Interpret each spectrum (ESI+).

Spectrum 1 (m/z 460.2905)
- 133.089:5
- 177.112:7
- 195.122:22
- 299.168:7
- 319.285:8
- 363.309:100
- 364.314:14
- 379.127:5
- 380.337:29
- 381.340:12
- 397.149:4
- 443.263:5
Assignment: Tentatively CCCCCCCCCCCCOCCOCCOCCOCCOS(=O)(=O)O or a related isomer (C20H42O8S, [M+NH4]+). Retention time: 342 s.
Possible structures for C20H42O8S [M+NH4]+ (probability): CCCCCCCCCCCCOCCOCCOCCOCCOS(=O)(=O)O 0.61; none of these 0.39
Peaks: m/z 177.112 C8H17O4+; m/z 299.168 C12H27O8+; m/z 319.285 C18H39O4+; m/z 363.309 C20H43O5+ loss of H3NO3S; m/z 443.263 C20H43O8S+ loss of NH3

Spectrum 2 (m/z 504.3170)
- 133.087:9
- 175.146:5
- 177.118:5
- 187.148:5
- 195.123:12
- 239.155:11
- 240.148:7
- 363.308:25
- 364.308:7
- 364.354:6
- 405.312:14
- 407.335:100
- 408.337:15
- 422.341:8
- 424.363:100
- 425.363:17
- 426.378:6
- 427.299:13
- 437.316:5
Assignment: Ion formula probably C22H50NO9S+. Retention time: 342 s.

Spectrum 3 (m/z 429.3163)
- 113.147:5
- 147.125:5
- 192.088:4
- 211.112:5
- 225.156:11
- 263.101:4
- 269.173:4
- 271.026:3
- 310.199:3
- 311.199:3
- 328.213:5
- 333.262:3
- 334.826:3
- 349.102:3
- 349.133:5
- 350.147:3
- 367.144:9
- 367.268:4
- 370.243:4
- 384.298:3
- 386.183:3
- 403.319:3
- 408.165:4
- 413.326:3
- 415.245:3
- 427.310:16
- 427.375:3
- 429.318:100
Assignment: Precursor loses CH3NO to 384.298, C3H9N to 370.243. By mass alone: 147.125 C5H15N4O+. Retention time: 345 s.

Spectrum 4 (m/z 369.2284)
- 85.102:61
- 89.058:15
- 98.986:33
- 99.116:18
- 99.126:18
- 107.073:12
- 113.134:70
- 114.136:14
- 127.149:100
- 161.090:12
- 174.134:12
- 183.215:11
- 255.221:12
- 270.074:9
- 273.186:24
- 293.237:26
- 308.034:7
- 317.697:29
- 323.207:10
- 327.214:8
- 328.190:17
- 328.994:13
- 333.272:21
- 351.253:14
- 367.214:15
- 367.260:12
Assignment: Likely formula C17H36O6S ([M+H]+, ion C17H37O6S+). A better scan would help confirm this. Retention time: 346 s.
Possible structures for C17H36O6S [M+H]+ (probability): 2-(2-tridecoxyethoxy)ethyl hydrogen sulfate, CCCCCCCCCCCCCOCCOCCOS(=O)(=O)O 0.22; 2-(2-tridecan-2-yloxyethoxy)ethyl hydrogen sulfate, CCCCCCCCCCCC(C)OCCOCCOS(=O)(=O)O 0.05; none of these 0.73
Peaks: m/z 85.102 C6H13+; m/z 89.058 C4H9O2+; m/z 99.116 C7H15+; m/z 113.134 C8H17+; m/z 127.149 C9H19+; m/z 273.186 C15H29O2S+ loss of C2H8O4

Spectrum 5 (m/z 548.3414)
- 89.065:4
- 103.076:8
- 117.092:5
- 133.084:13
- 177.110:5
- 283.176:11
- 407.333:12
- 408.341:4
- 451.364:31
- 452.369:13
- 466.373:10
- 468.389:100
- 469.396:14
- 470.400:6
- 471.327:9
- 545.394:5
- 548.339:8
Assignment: Ion formula probably C24H54NO10S+. Retention time: 346 s.

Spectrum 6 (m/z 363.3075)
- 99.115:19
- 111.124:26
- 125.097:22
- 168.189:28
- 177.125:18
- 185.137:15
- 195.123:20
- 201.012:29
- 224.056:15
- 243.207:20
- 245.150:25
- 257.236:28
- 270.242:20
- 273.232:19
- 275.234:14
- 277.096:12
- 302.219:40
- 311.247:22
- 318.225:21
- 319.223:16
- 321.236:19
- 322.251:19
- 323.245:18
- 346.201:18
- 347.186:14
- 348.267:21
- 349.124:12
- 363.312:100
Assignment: Ion formula probably C20H43O5+. A better scan would help confirm this. Much of the strong signal is not assigned to this ion. Retention time: 347 s.

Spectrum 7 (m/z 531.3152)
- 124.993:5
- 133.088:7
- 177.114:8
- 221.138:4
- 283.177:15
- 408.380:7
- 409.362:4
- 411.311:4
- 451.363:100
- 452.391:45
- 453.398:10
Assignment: Likely formula C24H50O10S ([M+H]+, ion C24H51O10S+). A better scan would help confirm this. Retention time: 348 s.
Possible structures for C24H50O10S [M+H]+ (probability): CCCCCCCCCCCCOCCOCCOCCOCCOCCOCCOS(=O)(=O)O 0.46; none of these 0.54
Peaks: m/z 177.114 C8H17O4+; m/z 283.177 C12H27O7+; m/z 451.363 C24H51O7+ loss of SO3

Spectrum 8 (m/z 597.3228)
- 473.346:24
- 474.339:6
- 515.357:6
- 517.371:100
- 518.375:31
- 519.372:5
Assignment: Ion formula probably C26H54NaO11S+. A better scan would help confirm this. Retention time: 348 s.
Possible structures for C26H54O11S [M+Na]+ (probability): CCCCCCCCCCCCOCCOCCOCCOCCOCCOCCOCCOS(=O)(=O)O 0.31; none of these 0.69
Peaks: m/z 473.346 C24H50NaO7+; m/z 515.357 C26H52NaO8+ loss of H2O3S; m/z 517.371 C26H54NaO8+ loss of SO3

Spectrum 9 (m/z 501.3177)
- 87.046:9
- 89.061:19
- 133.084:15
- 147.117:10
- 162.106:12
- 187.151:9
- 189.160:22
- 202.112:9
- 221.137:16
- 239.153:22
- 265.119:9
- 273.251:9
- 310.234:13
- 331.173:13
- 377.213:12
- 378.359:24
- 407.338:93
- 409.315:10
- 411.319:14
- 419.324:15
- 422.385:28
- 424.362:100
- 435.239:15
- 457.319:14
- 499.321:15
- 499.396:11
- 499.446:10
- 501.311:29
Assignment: Ion formula probably C30H45O6+. A better scan would help confirm this. Much of the strong signal is not assigned to this ion. Retention time: 355 s.

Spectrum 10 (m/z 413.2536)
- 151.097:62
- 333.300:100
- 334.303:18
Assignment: Tentatively 2-[2-(2-tridecoxyethoxy)ethoxy]ethyl hydrogen sulfate, CCCCCCCCCCCCCOCCOCCOCCOS(=O)(=O)O or a related isomer (C19H40O7S, [M+H]+). Class: Organic sulfuric acids and derivatives. Retention time: 355 s.
Possible structures for C19H40O7S [M+H]+ (probability): 2-[2-(2-tridecoxyethoxy)ethoxy]ethyl hydrogen sulfate, CCCCCCCCCCCCCOCCOCCOCCOS(=O)(=O)O 0.60; none of these 0.40
Peaks: m/z 151.097 C6H15O4+; m/z 333.300 C19H41O4+ loss of SO3

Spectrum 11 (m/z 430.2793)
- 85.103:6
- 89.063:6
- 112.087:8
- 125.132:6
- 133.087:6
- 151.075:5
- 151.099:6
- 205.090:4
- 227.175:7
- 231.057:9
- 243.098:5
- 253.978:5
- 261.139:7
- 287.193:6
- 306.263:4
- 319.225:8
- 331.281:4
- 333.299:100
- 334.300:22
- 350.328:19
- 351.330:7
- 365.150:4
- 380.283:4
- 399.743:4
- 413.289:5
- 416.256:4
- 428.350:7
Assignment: Tentatively 2-[2-(2-tridecoxyethoxy)ethoxy]ethyl hydrogen sulfate, CCCCCCCCCCCCCOCCOCCOCCOS(=O)(=O)O or a related isomer (C19H40O7S, [M+NH4]+). Class: Organic sulfuric acids and derivatives. A better scan would help confirm this. Retention time: 356 s.
Possible structures for C19H40O7S [M+NH4]+ (probability): 2-[2-(2-tridecoxyethoxy)ethoxy]ethyl hydrogen sulfate, CCCCCCCCCCCCCOCCOCCOCCOS(=O)(=O)O 0.53; none of these 0.47
Peaks: m/z 85.103 C6H13+; m/z 125.132 C9H17+; m/z 133.087 C6H13O3+; m/z 151.075 C9H11O2+; m/z 205.090 C9H17O3S+; m/z 306.263 C16H36NO4+; m/z 331.281 C19H39O4+ loss of H5NO3S; m/z 333.299 C19H41O4+ loss of H3NO3S

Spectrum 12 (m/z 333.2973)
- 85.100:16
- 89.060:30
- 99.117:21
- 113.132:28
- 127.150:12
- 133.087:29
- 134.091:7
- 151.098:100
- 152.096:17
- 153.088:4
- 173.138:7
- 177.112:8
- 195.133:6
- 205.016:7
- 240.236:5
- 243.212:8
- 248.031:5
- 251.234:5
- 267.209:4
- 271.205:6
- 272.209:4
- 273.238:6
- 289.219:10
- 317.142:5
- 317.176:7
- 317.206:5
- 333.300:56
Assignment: Ion formula probably C19H41O4+. A better scan would help confirm this. Retention time: 359 s.

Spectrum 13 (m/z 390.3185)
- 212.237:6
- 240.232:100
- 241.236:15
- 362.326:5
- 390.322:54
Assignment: Likely formula C21H43NO5 ([M+H]+, ion C21H44NO5+). Retention time: 361 s.
Possible structures for C21H43NO5 [M+H]+ (probability): CCCCCCCCCCCCN(C=O)CCOCCOCCOCCO (in silico) 0.23; none of these 0.77
Peaks: m/z 212.237 C14H30N+; m/z 240.232 C15H30NO+; m/z 362.326 C20H44NO4+ loss of CO; m/z 390.322 C21H44NO5+ (precursor)

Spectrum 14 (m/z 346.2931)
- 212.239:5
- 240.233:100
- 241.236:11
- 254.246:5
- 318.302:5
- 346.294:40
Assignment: Likely formula C19H39NO4 ([M+H]+, ion C19H40NO4+). Retention time: 362 s.
Possible structures for C19H39NO4 [M+H]+ (probability): CCCCCCCCCCCCN(C=O)CCOCCOCCO (in silico) 0.15; none of these 0.85
Peaks: m/z 212.239 C14H30N+; m/z 240.233 C15H30NO+; m/z 254.246 C16H32NO+ loss of C3H8O3; m/z 318.302 C18H40NO3+ loss of CO; m/z 346.294 C19H40NO4+ (precursor)

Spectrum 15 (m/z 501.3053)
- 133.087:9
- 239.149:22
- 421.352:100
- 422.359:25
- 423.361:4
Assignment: Tentatively CCCCCCCCCCCCCOCCOCCOCCOCCOCCOS(=O)(=O)O or a related isomer (C23H48O9S, [M+H]+). Retention time: 365 s.
Possible structures for C23H48O9S [M+H]+ (probability): CCCCCCCCCCCCCOCCOCCOCCOCCOCCOS(=O)(=O)O 0.64; none of these 0.36
Peaks: m/z 133.087 C6H13O3+; m/z 421.352 C23H49O6+ loss of SO3

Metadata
Species: Homo sapiens
Instrument: maXis
Preparation in this study: Skin swab extracts analysed by LC-MS/MS on a maXis qTOF instrument.
Run details: material: skin swab extract
Study: skin swabs
